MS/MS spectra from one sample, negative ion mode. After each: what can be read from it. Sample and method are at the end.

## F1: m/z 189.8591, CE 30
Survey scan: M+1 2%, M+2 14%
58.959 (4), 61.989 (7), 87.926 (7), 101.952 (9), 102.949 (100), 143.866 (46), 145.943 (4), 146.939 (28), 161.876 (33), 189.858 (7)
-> Reads as inorganic or metal-containing ion. Eluted at 742 s.

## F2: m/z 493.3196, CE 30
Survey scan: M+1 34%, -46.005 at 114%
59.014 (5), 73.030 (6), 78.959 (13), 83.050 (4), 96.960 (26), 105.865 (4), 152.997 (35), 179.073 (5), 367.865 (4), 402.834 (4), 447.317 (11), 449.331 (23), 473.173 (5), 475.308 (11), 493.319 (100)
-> Best ion formula, uncertain: C28H45O7-. This scan alone may not settle the call. Eluted at 752 s.

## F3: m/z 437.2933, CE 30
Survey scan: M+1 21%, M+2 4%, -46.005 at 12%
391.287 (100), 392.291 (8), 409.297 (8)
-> The ion is C25H41O6-. Eluted at 755 s.

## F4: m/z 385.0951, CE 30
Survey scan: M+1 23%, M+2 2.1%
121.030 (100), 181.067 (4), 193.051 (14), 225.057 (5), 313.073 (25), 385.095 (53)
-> Ion C20H17O8-, likely [M-H]- of C20H18O8; structure open. Eluted at 756 s.
Peak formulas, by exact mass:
  121.030 = C7H5O2-
  181.067 = C13H9O-
  193.051 = C10H9O4-
  225.057 = C14H9O3-
  385.095 = C20H17O8- precursor

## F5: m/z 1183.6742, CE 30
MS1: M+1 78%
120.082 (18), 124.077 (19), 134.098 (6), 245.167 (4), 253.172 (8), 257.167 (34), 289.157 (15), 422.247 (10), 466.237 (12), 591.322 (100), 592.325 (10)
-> No confident formula. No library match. Eluted at 745 s.

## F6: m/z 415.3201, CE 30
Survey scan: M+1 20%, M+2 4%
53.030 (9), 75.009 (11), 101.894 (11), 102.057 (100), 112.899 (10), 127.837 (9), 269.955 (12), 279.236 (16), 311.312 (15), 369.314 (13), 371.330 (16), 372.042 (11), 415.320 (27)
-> Mass differences fit CO2 to 371.330, CH2O2 to 369.314. No confident formula. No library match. Eluted at 756 s.

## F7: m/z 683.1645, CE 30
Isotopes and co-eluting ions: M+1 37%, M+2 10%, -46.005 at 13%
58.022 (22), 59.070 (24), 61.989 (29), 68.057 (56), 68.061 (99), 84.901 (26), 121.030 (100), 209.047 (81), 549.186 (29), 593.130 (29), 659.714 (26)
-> Best ion formula, uncertain: C33H31O16-. This scan alone may not settle the call. Some main peaks are unassigned, so the spectrum may be mixed. Eluted at 746 s.

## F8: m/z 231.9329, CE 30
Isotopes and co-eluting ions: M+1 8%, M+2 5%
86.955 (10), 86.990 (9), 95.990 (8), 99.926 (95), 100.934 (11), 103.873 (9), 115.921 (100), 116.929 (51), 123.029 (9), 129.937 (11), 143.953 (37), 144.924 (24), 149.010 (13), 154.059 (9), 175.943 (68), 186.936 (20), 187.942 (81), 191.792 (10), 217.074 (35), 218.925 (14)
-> Reads as inorganic or metal-containing ion. Eluted at 748 s.

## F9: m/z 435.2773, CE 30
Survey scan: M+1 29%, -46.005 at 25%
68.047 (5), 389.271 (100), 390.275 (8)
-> The ion is C25H39O6-. Eluted at 752 s.

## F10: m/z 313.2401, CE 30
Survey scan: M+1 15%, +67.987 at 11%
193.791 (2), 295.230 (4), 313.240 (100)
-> The ion is C18H33O4-. This scan alone may not settle the call. Eluted at 742 s.

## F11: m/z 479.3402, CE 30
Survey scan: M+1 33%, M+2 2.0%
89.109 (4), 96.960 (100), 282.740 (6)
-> Best ion formula, uncertain: C28H47O6-. This scan alone may not settle the call. Eluted at 757 s.

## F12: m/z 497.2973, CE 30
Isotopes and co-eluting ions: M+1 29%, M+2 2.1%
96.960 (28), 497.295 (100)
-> Best ion formula, uncertain: C27H45O6S-. This scan alone may not settle the call. Eluted at 754 s.
Peak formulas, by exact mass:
  96.960 = HO4S-
  497.295 = C27H45O6S- precursor
Chance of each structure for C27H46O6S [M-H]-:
  CC(C)CCCC(CO)C1CCC2C3CC=C4C(O)C(OS(=O)(=O)O)CCC4(C)C3CCC12C (0.05)
  CC(C)C(CCC(C)C1CCC2C3C(O)CC4CC(=O)CCC4(C)C3CCC12C)OS(=O)(=O)O (in silico) (0.04)
  CC(C)CCCC(COS(=O)(=O)O)C1CCC2C3CC=C4C(O)C(O)CCC4(C)C3CCC12C (0.03)
  something else (0.88)

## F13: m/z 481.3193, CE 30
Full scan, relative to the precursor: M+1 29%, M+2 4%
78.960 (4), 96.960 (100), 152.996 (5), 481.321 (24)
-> The ion is C27H45O7-. This scan alone may not settle the call. Some main peaks are unassigned, so the spectrum may be mixed. Eluted at 750 s.

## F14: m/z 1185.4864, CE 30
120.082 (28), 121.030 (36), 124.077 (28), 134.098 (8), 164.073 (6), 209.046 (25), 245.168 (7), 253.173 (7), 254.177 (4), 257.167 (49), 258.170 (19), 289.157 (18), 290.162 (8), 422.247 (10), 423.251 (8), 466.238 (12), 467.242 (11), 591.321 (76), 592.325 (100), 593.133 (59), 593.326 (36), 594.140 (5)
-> No confident formula. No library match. The spectrum may be mixed. Eluted at 745 s.

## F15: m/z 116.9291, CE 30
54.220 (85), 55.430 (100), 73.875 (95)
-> Reads as inorganic or metal-containing ion. This scan alone may not settle the call. Eluted at 758 s.

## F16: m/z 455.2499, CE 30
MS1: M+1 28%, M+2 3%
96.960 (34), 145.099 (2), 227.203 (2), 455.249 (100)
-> [M-H]- of C24H40O6S; a weak lead is SLCA - Sulfolithocholic acid, CC(CCC(=O)O)C1CCC2C3CCC4CC(OS(=O)(=O)O)CCC4(C)C3CCC12C or something close to it. This scan alone may not settle the call. Eluted at 756 s.
Peak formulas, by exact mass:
  96.960 = HO4S-
  455.249 = C24H39O6S- precursor
Chance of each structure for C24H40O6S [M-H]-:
  SLCA - Sulfolithocholic acid, CC(CCC(=O)O)C1CCC2C3CCC4CC(OS(=O)(=O)O)CCC4(C)C3CCC12C (0.39)
  something else (0.61)

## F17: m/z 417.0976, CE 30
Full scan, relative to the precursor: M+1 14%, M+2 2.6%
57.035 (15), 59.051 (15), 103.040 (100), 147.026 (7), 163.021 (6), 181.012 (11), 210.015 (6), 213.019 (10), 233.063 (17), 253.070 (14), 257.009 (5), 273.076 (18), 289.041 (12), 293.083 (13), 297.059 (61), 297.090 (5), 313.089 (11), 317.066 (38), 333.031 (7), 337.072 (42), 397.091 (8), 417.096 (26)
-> No confident formula. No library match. Eluted at 748 s.

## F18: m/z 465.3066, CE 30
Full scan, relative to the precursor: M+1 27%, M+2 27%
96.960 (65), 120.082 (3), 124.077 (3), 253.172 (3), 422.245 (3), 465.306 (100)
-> [M-H]- of C27H46O4S; a weak lead is cholesterol sulfate, CC(C)CCCC(C)C1CCC2C3CC=C4CC(OS(=O)(=O)O)CCC4(C)C3CCC12C or something close to it. Likely class: Steroids and steroid derivatives. This scan alone may not settle the call. Eluted at 745 s.
Peak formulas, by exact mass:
  96.960 = HO4S-
  465.306 = C27H45O4S- precursor
Chance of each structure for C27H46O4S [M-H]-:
  cholesterol sulfate, CC(C)CCCC(C)C1CCC2C3CC=C4CC(OS(=O)(=O)O)CCC4(C)C3CCC12C (0.25)
  CC(CCC(C)(C)C)C1CCC2C3CC=C4CC(OS(=O)(=O)O)CCC4(C)C3CCC12C (0.04)
  something else (0.71)

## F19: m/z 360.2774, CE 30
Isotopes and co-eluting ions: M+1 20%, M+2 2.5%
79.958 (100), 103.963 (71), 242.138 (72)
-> Best ion formula, uncertain: C19H38NO5-. This scan alone may not settle the call. Eluted at 742 s.

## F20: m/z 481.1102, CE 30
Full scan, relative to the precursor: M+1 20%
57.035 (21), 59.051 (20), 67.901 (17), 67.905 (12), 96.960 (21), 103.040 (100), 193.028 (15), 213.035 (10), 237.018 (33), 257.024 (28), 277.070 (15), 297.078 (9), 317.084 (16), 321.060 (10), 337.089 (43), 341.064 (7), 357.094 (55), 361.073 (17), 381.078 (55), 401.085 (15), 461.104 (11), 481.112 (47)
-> Mass differences fit HF to 461.104. No confident formula. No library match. Eluted at 759 s.

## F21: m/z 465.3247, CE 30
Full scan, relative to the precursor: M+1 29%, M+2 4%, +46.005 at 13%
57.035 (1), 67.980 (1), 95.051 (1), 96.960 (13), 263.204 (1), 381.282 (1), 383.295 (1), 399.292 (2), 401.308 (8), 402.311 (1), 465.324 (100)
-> Best ion formula, uncertain: C27H45O6-. Eluted at 754 s.

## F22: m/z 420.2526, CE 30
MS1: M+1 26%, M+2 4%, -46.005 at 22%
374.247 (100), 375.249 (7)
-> The ion is C22H34N3O5-. Eluted at 757 s.

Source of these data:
Instrument: Thermo Scientific Q Exactive Plus
Accession: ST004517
